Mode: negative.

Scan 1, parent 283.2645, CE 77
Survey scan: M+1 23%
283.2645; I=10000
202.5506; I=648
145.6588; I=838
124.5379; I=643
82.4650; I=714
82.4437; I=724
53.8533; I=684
Ion formula C18H35O2-; adduct and structure open. This scan alone may not settle the call. Eluted at 1162 s.

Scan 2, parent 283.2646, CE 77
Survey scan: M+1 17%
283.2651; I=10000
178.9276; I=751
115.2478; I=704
Ion formula C18H35O2-; adduct and structure open. This scan alone may not settle the call. Eluted at 1159 s.

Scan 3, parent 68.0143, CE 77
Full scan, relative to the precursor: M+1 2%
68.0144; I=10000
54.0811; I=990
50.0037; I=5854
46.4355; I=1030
Ion C3H2NO-, likely [M-H]- of C3H3NO; structure open. This scan alone may not settle the call. Eluted at 1158 s.
Peak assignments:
50.0037 C3N-
68.0144 C3H2NO- (precursor)
Chance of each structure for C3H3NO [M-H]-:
0.09 Propiolamide, C#CC(N)=O
0.07 3-oxopropanenitrile, N#CCC=O
0.06 2-aminocycloprop-2-en-1-one, Nc1cc1=O
0.05 Acetyl cyanide, CC(=O)C#N
0.73 other

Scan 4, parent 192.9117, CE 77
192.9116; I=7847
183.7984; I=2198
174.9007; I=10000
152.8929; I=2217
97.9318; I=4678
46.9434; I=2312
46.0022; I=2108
Reads as inorganic or metal-containing ion. Eluted at 1156 s.

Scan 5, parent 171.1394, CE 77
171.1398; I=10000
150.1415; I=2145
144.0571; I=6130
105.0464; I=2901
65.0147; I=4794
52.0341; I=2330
Ion formula probably C10H19O2-. The spectrum may be mixed. Eluted at 1156 s.

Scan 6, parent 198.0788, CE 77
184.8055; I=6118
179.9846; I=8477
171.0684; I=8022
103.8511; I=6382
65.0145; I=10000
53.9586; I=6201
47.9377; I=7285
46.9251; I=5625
Ion formula probably C10H8N5-. Some main peaks are unassigned, so the spectrum may be mixed. Eluted at 1159 s.

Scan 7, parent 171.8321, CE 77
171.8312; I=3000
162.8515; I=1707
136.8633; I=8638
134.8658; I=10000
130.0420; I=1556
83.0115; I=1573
Reads as inorganic or metal-containing ion. Eluted at 1156 s.

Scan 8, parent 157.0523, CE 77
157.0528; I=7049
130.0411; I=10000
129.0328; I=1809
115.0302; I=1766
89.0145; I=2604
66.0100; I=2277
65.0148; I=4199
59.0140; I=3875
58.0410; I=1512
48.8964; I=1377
Ion C8H5N4-, likely [M-H]- of C8H6N4; structure open. The spectrum may be mixed. Eluted at 1158 s.
Peak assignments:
65.0148 C3HN2-
130.0411 C7H4N3-
157.0528 C8H5N4- (precursor)
Chance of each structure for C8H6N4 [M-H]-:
0.06 [3-(cyanoamino)phenyl]cyanamide, N#CNc1cccc(NC#N)c1
0.06 [2-(cyanoamino)phenyl]cyanamide, N#CNc1ccccc1NC#N
0.05 quinoxaline-2,3-diimine, N=C1N=c2ccccc2=NC1=N
0.04 [4-(cyanoamino)phenyl]cyanamide, N#CNc1ccc(NC#N)cc1
0.79 other

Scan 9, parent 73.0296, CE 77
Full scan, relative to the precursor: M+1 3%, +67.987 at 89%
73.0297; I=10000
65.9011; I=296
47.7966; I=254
Ion formula probably C3H5O2-. This scan alone may not settle the call. Eluted at 1161 s.

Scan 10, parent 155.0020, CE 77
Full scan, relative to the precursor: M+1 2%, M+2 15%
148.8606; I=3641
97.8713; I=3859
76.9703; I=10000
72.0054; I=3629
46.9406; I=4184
Ion formula probably C3H7O5S-. Eluted at 1163 s.

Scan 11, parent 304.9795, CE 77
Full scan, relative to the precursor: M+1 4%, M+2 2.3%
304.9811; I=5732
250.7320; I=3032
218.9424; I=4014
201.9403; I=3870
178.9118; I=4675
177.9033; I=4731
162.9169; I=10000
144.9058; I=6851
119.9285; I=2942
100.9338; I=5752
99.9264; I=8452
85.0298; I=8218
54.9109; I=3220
Reads as inorganic or metal-containing ion. Eluted at 1157 s.

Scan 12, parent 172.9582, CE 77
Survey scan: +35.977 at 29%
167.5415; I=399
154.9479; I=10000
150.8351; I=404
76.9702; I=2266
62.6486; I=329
Ion formula probably C2H5O5S2-. This scan alone may not settle the call. Eluted at 1161 s.
Peak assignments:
76.9702 CHO2S-
154.9479 C2H3O4S2-

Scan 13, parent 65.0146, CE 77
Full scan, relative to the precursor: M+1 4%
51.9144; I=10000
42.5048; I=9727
Ion formula C3HN2-; adduct and structure open. This scan alone may not settle the call. Some main peaks are unassigned, so the spectrum may be mixed. Eluted at 1161 s.

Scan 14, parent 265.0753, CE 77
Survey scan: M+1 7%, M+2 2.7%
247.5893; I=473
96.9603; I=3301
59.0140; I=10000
Ion formula probably C10H17O6S-. This scan alone may not settle the call. Eluted at 1159 s.
Peak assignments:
59.0140 C2H3O2-
96.9603 HO4S-

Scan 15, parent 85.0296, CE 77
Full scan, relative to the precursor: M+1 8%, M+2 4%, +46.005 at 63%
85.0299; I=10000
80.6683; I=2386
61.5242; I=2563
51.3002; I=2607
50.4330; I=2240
Ion formula probably C4H5O2-. This scan alone may not settle the call. Eluted at 1160 s.

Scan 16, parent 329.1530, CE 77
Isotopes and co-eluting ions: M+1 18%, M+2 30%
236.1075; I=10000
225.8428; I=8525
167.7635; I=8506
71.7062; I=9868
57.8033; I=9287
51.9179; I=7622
Ion formula probably C17H26ClO4-. Some main peaks are unassigned, so the spectrum may be mixed. Eluted at 1157 s.

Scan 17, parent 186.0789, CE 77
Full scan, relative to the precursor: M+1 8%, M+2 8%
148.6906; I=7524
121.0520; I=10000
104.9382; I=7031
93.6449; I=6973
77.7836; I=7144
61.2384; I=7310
Ion formula C9H8N5-; adduct and structure open. This scan alone may not settle the call. Some main peaks are unassigned, so the spectrum may be mixed. Eluted at 1159 s.

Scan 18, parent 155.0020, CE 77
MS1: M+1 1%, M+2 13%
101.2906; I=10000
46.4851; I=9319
Ion formula probably C3H7O5S-. This scan alone may not settle the call. Eluted at 1160 s.

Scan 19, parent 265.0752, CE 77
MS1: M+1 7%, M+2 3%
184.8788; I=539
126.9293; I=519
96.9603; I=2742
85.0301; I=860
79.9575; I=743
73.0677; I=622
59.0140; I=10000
Ion formula probably C10H17O6S-. This scan alone may not settle the call. Eluted at 1155 s.
Peak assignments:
59.0140 C2H3O2-
85.0301 C4H5O2-
96.9603 HO4S-

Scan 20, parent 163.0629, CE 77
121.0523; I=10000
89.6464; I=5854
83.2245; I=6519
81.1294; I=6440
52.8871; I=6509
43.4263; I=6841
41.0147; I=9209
Ion C7H7N4O-, likely [M-H]- of C7H8N4O; structure open. Some main peaks are unassigned, so the spectrum may be mixed. Eluted at 1156 s.

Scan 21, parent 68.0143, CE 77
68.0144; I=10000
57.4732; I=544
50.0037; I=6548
Ion C3H2NO-, likely [M-H]- of C3H3NO; structure open. This scan alone may not settle the call. Eluted at 1161 s.
Peak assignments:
50.0037 C3N-
68.0144 C3H2NO- (precursor)

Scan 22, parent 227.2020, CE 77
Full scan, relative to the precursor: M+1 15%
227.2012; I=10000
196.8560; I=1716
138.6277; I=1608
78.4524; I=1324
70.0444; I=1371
Ion formula C14H27O2-; adduct and structure open. This scan alone may not settle the call. Eluted at 1157 s.

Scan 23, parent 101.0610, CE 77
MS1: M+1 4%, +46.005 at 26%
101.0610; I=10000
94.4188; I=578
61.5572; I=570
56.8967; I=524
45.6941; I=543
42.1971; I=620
Ion formula C5H9O2-; adduct and structure open. This scan alone may not settle the call. Eluted at 1157 s.

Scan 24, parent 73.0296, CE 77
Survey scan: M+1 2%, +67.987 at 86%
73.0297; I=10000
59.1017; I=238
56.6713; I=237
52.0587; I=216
Ion formula probably C3H5O2-. This scan alone may not settle the call. Eluted at 1157 s.

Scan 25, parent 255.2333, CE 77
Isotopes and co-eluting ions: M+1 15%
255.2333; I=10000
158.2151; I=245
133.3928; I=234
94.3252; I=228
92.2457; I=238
Ion formula probably C16H31O2-. This scan alone may not settle the call. Eluted at 1155 s.

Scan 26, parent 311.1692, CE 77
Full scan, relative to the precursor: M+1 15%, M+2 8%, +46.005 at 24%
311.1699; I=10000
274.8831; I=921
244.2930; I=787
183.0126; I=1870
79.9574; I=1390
Likely C11-LAS, CCCCCCC(CCCC)c1ccc(S(=O)(=O)O)cc1 or a close isomer (C17H28O3S, [M-H]-). Class: Benzene and substituted derivatives. Eluted at 1162 s.
Peak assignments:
183.0126 C8H7O3S-
311.1699 C17H27O3S- (precursor)
Chance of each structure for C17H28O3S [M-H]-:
0.05 C11-LAS, CCCCCCC(CCCC)c1ccc(S(=O)(=O)O)cc1
0.05 4-undecan-3-ylbenzenesulfonic acid, CCCCCCCCC(CC)c1ccc(S(=O)(=O)O)cc1
0.05 4-undecylbenzenesulfonic acid, CCCCCCCCCCCc1ccc(S(=O)(=O)O)cc1
0.03 4-undecan-4-ylbenzenesulfonic acid, CCCCCCCC(CCC)c1ccc(S(=O)(=O)O)cc1 (in silico)
0.82 other

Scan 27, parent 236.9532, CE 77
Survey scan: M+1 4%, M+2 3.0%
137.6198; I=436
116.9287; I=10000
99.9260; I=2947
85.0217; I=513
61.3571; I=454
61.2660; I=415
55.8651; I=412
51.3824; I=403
Reads as inorganic or metal-containing ion. This scan alone may not settle the call. Eluted at 1159 s.

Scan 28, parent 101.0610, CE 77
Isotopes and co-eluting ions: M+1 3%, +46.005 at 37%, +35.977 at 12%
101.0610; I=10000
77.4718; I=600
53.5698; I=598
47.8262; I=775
Ion formula probably C5H9O2-. This scan alone may not settle the call. Eluted at 1160 s.

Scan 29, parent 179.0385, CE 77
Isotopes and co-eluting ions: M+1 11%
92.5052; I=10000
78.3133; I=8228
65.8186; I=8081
Ion formula probably C6H11O4S-. This scan alone may not settle the call. Some main peaks are unassigned, so the spectrum may be mixed. Eluted at 1159 s.

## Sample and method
Species: Escherichia coli
Mass spectrometer: Thermo Orbitrap Exploris 240
Material: bacterial cell pellet
Strain: clinical isolate
Dose: 4x MIC
Time: 4 h
Study: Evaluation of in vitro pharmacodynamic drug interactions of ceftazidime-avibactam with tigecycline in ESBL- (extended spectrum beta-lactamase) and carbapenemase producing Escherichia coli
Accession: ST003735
